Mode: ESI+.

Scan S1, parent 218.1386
> 81.0339(1)
> 84.0450(2)
> 85.0290(1)
> 90.9481(1)
> 96.0449(8) (C5H6NO+)
> 97.0286(2)
> 97.0653(2)
> 98.0606(5) (C5H8NO+)
> 99.0446(3) (C5H7O2+)
> 104.0712(43) (C4H10NO2+)
> 109.0287(1)
> 110.0606(1)
> 111.0445(1)
> 112.0765(1)
> 113.0599(1)
> 115.0758(5) (C6H11O2+)
> 126.0552(9)
> 127.0396(1)
> 128.0708(1)
> 128.9511(1)
> 138.0552(60) (C7H8NO2+ loss of C3H12O2)
> 140.0708(3) (C7H10NO2+ loss of C3H10O2)
> 144.0657(2)
> 144.9583(5)
> 158.0811(2)
> 162.9690(1)
> 166.9460(2)
> 168.0658(8)
> 176.9719(1)
> 184.9559(1)
> 186.0766(1)
> 194.9408(5)
> 200.0921(1)
> 200.1280(2)
> 212.9512(1)
> 218.1389(100) (precursor)
Tentative composition C10H20NO4+. Confidence 0.89. tR 49 s.

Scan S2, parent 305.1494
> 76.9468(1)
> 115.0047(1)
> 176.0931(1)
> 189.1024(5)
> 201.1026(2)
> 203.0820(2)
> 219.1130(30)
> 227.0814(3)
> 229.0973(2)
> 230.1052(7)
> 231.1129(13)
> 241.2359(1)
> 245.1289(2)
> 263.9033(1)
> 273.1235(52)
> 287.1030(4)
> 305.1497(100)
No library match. Ranked ion formulas (unconfirmed): C16H21N2O4+ (score 0.81, explains 82%); C12H27NaO5P+ (score 0.10, explains 79%). Top candidate: [M+H]+ of C16H20N2O4. If C16H21N2O4+: fragments: 273.1235 C15H17N2O3+, 245.1289 C14H17N2O2+, 231.1129 C13H15N2O2+, 229.0973 C13H13N2O2+, 227.0814 C13H11N2O2+, 219.1130 C12H15N2O2+, 189.1024 C11H13N2O+. Neutral losses: CH4O to 273.1235. tR 112 s.

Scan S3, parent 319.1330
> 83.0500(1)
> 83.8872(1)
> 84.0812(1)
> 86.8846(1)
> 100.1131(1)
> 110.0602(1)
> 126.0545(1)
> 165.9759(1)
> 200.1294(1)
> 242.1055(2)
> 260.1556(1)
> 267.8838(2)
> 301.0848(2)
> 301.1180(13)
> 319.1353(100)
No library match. No formula scored well. Fragments with one fitting formula: 100.1131 C6H14N+, 84.0812 C5H10N+, 83.0500 C5H7O+. tR 60 s.

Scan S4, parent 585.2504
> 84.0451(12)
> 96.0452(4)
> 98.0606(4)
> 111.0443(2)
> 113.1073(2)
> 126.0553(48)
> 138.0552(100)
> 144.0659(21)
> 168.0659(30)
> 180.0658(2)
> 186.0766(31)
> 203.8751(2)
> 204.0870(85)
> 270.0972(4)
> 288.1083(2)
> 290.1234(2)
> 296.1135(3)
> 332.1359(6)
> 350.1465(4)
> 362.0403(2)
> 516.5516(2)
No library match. No formula scored well. Fragments with one fitting formula: 144.0659 C6H10NO3+, 84.0451 C4H6NO+. tR 52 s.

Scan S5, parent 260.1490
> 76.9555(2)
> 82.0199(2)
> 86.0605(3) (C4H8NO+)
> 86.0974(6) (C5H12N+)
> 88.0764(3) (C4H10NO+)
> 97.0655(2) (C6H9O+)
> 98.0609(3) (C5H8NO+)
> 101.0603(22) (C5H9O2+)
> 102.0556(8) (C4H8NO2+)
> 109.0655(5) (C7H9O+)
> 112.0763(6) (C6H10NO+)
> 114.0552(4) (C5H8NO2+)
> 121.0655(9) (C8H9O+)
> 128.0708(3) (C6H10NO2+)
> 138.0927(3) (C8H12NO+)
> 139.0758(15) (C8H11O2+)
> 142.1229(4) (C8H16NO+)
> 152.1444(4) (C10H18N+)
> 156.0659(9) (C7H10NO3+)
> 160.1336(22) (C8H18NO2+)
> 165.0913(6) (C10H13O2+ loss of C2H9NO3)
> 180.1015(4)
> 182.0814(3) (C9H12NO3+ loss of C3H10O2)
> 183.1012(4)
> 198.1505(2) (C11H20NO2+ loss of CH2O3)
> 214.0850(2) (C10H14O5+•)
> 214.1436(11) (C11H20NO3+ loss of CH2O2)
> 224.1287(3) (C12H18NO3+ loss of 2 H2O)
> 242.1374(22)
> 260.1507(100) (precursor)
Tentative composition C12H22NO5+. Confidence 0.87. tR 58 s.

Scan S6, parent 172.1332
> 85.0654(2)
> 89.9405(16)
> 90.9480(1)
> 91.0551(2)
> 93.0706(2)
> 94.0656(1)
> 95.0498(2)
> 95.0861(8) (C7H11+ loss of C2H7NO2)
> 96.0450(9)
> 98.0606(1)
> 107.9510(15)
> 109.1017(5) (C8H13+ loss of CH5NO2)
> 112.0763(8) (C6H10NO+ loss of C3H8O)
> 113.0600(6) (C6H9O2+ loss of C3H9N)
> 119.0858(9) (C9H11+ loss of 2 H2O + NH3)
> 125.9613(10)
> 126.1283(1)
> 130.0866(1)
> 130.9667(45)
> 136.1124(2)
> 137.0963(40) (C9H13O+ loss of H2O + NH3)
> 148.9772(44)
> 154.0878(4)
> 154.1228(100) (C9H16NO+ loss of H2O)
> 155.1067(5) (C9H15O2+ loss of NH3)
> 172.1334(48) (precursor)
Likely gabapentin, NCC1(CC(=O)O)CCCCC1 (C9H17NO2, [M+H]+). Class: Carboxylic acids and derivatives. Confidence 0.78. tR 109 s.
Ranked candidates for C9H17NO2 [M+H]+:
  0.78 gabapentin, NCC1(CC(=O)O)CCCCC1
  0.22 not listed

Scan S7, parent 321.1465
> 83.0500(1)
> 84.0454(1)
> 109.0459(1)
> 111.0448(1)
> 114.0553(1)
> 163.0877(1)
> 177.0921(1)
> 189.1021(2)
> 200.0746(3)
> 215.1165(1)
> 218.0845(2)
> 229.1343(7) (C14H17N2O+ loss of C2H4O4)
> 239.1181(1)
> 246.0803(2)
> 257.1288(14) (C15H17N2O2+ loss of CH2O2 + H2O)
> 259.1442(2)
> 275.1384(7)
> 285.1234(13) (C16H17N2O3+ loss of 2 H2O)
> 303.1007(3)
> 303.1340(61) (C16H19N2O4+ loss of H2O)
> 321.1447(100) (precursor)
Ion C16H21N2O5+, likely [M+H]+ of C16H20N2O5; structure open. Confidence 0.75. tR 62 s.
Ranked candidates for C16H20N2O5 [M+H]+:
  0.18 Cc1ncc(CO)c(Cc2nc(C)c(O)c(CO)c2CO)c1O
  0.08 O=C(O)CCC(C(=O)O)N1CC2CC(C1)c1cccc(=O)n1C2 (in silico)
  0.74 not listed

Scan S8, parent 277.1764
> 84.0450(3) (C4H6NO+)
> 85.0289(2) (C4H5O2+)
> 86.0607(1) (C4H8NO+)
> 87.0449(1) (C4H7O2+)
> 96.0451(1) (C5H6NO+)
> 98.0606(2) (C5H8NO+)
> 100.0763(6) (C5H10NO+)
> 102.0553(1) (C4H8NO2+)
> 110.0603(2) (C6H8NO+)
> 111.0447(1) (C6H7O2+)
> 114.0556(1) (C5H8NO2+)
> 116.0707(1) (C5H10NO2+)
> 117.1026(2) (C5H13N2O+)
> 124.0760(2) (C7H10NO+)
> 126.0555(5) (C6H8NO2+)
> 128.0708(2) (C6H10NO2+)
> 134.0815(4) (C5H12NO3+)
> 138.0553(12) (C7H8NO2+)
> 140.0704(3) (C7H10NO2+)
> 142.0865(1) (C7H12NO2+)
> 144.0656(2) (C6H10NO3+)
> 144.1022(1) (C7H14NO2+)
> 156.1021(2) (C8H14NO2+)
> 157.1346(2) (C8H17N2O+)
> 168.0654(4)
> 170.0813(2)
> 174.1130(3) (C8H16NO3+)
> 183.1129(1) (C9H15N2O2+ loss of C3H10O3)
> 185.1286(2) (C9H17N2O2+ loss of C3H8O3)
> 186.0771(3)
> 227.1393(2) (C11H19N2O3+ loss of CH6O2)
> 245.1133(3)
> 245.1499(13) (C11H21N2O4+ loss of CH4O)
> 259.1059(1)
> 259.1294(2)
> 277.1761(100) (precursor)
Tentative composition C12H25N2O5+. Another ion of the same compound would help confirm this. Confidence 0.76. tR 45 s.

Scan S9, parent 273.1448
> 83.0499(3)
> 88.0764(100) (C4H10NO+)
> 112.0878(2)
> 128.0709(14) (C6H10NO2+)
> 144.9586(6)
> 157.0977(3)
> 169.0975(6) (C8H13N2O2+)
> 170.1180(8) (C9H16NO2+)
> 213.1236(36) (C10H17N2O3+ loss of C2H4O2)
> 226.9251(2)
> 234.0412(2)
> 241.1215(2)
> 273.1457(96) (precursor)
Ion C12H21N2O5+, likely [M+H]+ of C12H20N2O5; structure open. A better scan would help confirm this. Confidence 0.86. tR 51 s.

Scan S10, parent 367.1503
> 85.0292(7) (C4H5O2+)
> 97.0291(9) (C5H5O2+)
> 130.0654(15) (C9H8N+)
> 132.0811(8) (C9H10N+)
> 144.0811(46) (C10H10N+)
> 146.0604(9) (C9H8NO+)
> 156.0811(45) (C11H10N+)
> 158.0969(6) (C11H12N+)
> 160.0758(11) (C10H10NO+)
> 168.0807(18) (C12H10N+)
> 170.0604(30) (C11H8NO+)
> 182.0604(14) (C12H8NO+)
> 184.0761(29) (C12H10NO+)
> 188.0709(36) (C11H10NO2+)
> 201.1026(5) (C12H13N2O+)
> 202.0865(37) (C12H12NO2+)
> 205.0975(8) (C11H13N2O2+)
> 210.0911(6)
> 212.0716(11)
> 224.0711(7) (C14H10NO2+)
> 228.0659(8)
> 229.0974(57) (C13H13N2O2+)
> 230.0815(100) (C13H12NO3+)
> 247.1079(42) (C13H15N2O3+)
> 254.0812(16) (C15H12NO3+)
> 258.1122(20)
> 271.1078(8) (C15H15N2O3+ loss of C2H8O4)
> 276.1232(13) (C15H18NO4+ loss of C2H5NO3)
> 284.0921(10) (C16H14NO4+ loss of CH9NO3)
> 294.1339(6) (C15H20NO5+ loss of C2H3NO2)
> 296.0923(9) (C17H14NO4+ loss of H9NO3)
> 314.1023(11) (C17H16NO5+ loss of 2 H2O + NH3)
> 332.1129(26) (C17H18NO6+ loss of H2O + NH3)
> 349.1392(11) (C17H21N2O6+ loss of H2O)
> 350.1224(12)
> 367.1510(39) (precursor)
Likely 1-beta-D-Glucopyranosyl-L-tryptophan, NC(Cc1cn(C2OC(CO)C(O)C(O)C2O)c2ccccc12)C(=O)O or a close isomer (C17H22N2O7, [M+H]+). Confidence 0.75. tR 62 s.
Ranked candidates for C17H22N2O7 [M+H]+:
  0.30 Tryptophan 2-C-mannoside, NC(Cc1c(C2OC(CO)C(O)C(O)C2O)[nH]c2ccccc12)C(=O)O
  0.12 O=C(O)C1Cc2c([nH]c3ccccc23)C(C(O)C(O)C(O)C(O)CO)N1
  0.10 1-beta-D-Glucopyranosyl-L-tryptophan, NC(Cc1cn(C2OC(CO)C(O)C(O)C2O)c2ccccc12)C(=O)O
  0.48 not listed

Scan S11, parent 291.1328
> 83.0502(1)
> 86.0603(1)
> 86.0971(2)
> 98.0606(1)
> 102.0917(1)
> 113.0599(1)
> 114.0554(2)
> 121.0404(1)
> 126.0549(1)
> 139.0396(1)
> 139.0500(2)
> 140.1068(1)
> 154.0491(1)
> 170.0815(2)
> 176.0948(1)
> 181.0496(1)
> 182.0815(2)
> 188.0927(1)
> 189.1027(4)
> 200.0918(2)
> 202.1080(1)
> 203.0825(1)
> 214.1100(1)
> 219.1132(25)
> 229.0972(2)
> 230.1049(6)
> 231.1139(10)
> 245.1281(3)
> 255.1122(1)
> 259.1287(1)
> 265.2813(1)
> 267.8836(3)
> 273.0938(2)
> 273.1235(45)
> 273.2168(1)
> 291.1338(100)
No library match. Ranked ion formulas (unconfirmed): C15H19N2O4+ (score 0.74, explains 83%). Top candidate: [M+H]+ of C15H18N2O4. If C15H19N2O4+: peaks explained: 273.1235 C15H17N2O3+, 231.1139 C13H15N2O2+, 229.0972 C13H13N2O2+, 219.1132 C12H15N2O2+, 200.0918 C9H14NO4+, 189.1027 C11H13N2O+, 182.0815 C9H12NO3+, 170.0815 C8H12NO3+, 139.0500 C6H7N2O2+, 114.0554 C5H8NO2+, 86.0971 C5H12N+. Neutral losses: H2O to 273.1235. tR 57 s.

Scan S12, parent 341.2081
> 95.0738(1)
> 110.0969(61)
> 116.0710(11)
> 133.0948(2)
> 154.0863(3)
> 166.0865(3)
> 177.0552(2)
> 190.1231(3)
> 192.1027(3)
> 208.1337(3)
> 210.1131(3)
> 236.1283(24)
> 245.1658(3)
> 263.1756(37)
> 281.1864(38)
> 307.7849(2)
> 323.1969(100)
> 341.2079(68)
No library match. Ranked ion formulas (unconfirmed): C17H29N2O5+ (score 0.88, explains 95%). Top candidate: [M+H]+ of C17H28N2O5. If C17H29N2O5+: fragments: 323.1969 C17H27N2O4+, 281.1864 C15H25N2O3+, 263.1756 C15H23N2O2+, 236.1283 C13H18NO3+, 116.0710 C5H10NO2+, 110.0969 C7H12N+. tR 83 s.

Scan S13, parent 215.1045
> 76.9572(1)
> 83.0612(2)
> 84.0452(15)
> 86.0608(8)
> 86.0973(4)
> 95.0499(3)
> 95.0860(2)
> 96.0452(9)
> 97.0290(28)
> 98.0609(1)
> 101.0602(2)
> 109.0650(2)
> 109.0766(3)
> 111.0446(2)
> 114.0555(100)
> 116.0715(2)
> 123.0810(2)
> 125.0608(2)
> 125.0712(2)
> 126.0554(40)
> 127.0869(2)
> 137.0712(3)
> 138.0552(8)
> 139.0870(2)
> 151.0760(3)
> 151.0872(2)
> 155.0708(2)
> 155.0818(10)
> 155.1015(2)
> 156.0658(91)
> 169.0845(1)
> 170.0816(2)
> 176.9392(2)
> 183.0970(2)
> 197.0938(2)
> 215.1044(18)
Tentative composition C12H16NaO2+. Another ion of the same compound would help confirm this. Some main peaks are unassigned, so the spectrum may be mixed. tR 55 s.

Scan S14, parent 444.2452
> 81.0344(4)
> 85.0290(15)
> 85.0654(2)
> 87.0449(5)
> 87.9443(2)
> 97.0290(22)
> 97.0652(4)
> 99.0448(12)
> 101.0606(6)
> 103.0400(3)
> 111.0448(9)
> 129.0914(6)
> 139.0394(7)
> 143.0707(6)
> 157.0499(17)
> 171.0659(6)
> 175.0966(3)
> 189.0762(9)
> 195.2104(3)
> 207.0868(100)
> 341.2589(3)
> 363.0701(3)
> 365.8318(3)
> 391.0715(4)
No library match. Ranked ion formulas (unconfirmed): C18H38NO11+ (score 0.52, explains 91%). Top candidate: [M+NH4]+ of C18H34O11. If C18H38NO11+: fragment formulas: 207.0868 C8H15O6+, 189.0762 C8H13O5+, 171.0659 C8H11O4+, 157.0499 C7H9O4+, 143.0707 C7H11O3+, 139.0394 C7H7O3+, 129.0914 C7H13O2+, 111.0448 C6H7O2+, 101.0606 C5H9O2+, 99.0448 C5H7O2+, 97.0290 C5H5O2+, 87.0449 C4H7O2+, 85.0290 C4H5O2+. tR 64 s.

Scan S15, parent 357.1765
> 76.0398(7) (C2H6NO2+)
> 84.0451(7) (C4H6NO+)
> 86.0606(36) (C4H8NO+)
> 87.0446(5) (C4H7O2+)
> 98.0604(6) (C5H8NO+)
> 104.0714(14) (C4H10NO2+)
> 112.0397(7) (C5H6NO2+)
> 129.0662(30) (C5H9N2O2+)
> 133.0614(18) (C4H9N2O3+)
> 140.0706(55) (C7H10NO2+)
> 141.0659(7) (C6H9N2O2+)
> 147.0771(5) (C5H11N2O3+)
> 154.0864(89) (C8H12NO2+)
> 157.0992(5)
> 158.0821(12) (C7H12NO3+)
> 172.0968(71) (C8H14NO3+)
> 183.0768(58) (C8H11N2O3+)
> 186.0877(15) (C7H12N3O3+)
> 187.0721(15) (C7H11N2O4+)
> 197.0925(18) (C9H13N2O3+)
> 204.0983(45) (C7H14N3O4+)
> 205.0492(6)
> 208.1068(5)
> 211.1088(10) (C10H15N2O3+)
> 225.1233(56) (C11H17N2O3+)
> 240.0984(22) (C10H14N3O4+)
> 242.1156(9)
> 243.1347(19) (C11H19N2O4+)
> 254.1143(12) (C11H16N3O4+)
> 272.1239(6) (C11H18N3O5+ loss of C4H7NO)
> 282.1455(22) (C13H20N3O4+ loss of C2H5NO2)
> 300.1553(50) (C13H22N3O5+ loss of C2H3NO)
> 307.7913(8)
> 307.8210(5)
> 339.1662(59) (C15H23N4O5+ loss of H2O)
> 357.1784(100) (precursor)
Ion C15H25N4O6+, likely [M+H]+ of C15H24N4O6; structure open. Confidence 0.85. tR 118 s.

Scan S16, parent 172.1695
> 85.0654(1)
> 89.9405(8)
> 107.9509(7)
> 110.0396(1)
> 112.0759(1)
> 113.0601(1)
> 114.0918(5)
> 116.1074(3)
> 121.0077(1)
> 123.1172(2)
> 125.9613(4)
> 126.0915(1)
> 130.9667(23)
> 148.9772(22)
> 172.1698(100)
Tentative composition C10H22NO+. tR 44 s.

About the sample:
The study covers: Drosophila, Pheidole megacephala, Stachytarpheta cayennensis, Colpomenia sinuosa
Acquired on: Q Exactive
Preparation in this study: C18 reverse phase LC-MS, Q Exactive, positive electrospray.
Latitude and longitude as deposited: 21.63 N, 158.04 W
Material: seawater dissolved organic matter
Extract: methanol (100%)
Method: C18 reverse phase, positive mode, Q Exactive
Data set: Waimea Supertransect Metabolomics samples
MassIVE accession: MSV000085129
